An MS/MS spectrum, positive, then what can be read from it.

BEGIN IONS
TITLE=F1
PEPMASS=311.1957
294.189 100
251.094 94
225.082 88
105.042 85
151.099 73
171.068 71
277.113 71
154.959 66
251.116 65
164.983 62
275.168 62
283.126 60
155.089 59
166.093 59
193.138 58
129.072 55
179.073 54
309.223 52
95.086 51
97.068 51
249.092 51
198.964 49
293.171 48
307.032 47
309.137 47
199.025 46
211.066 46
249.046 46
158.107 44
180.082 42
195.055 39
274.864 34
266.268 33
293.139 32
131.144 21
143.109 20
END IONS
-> Small ions: 131.144 C8H19O+, 95.086 C7H11+. Eluted at 168 s.

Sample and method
Source: Homo sapiens
MS platform: maXis
Extract: 80% methanol
Material: skin swab
Treatment: decomposition of donor body outdoors
Clinical group: deceased
Method: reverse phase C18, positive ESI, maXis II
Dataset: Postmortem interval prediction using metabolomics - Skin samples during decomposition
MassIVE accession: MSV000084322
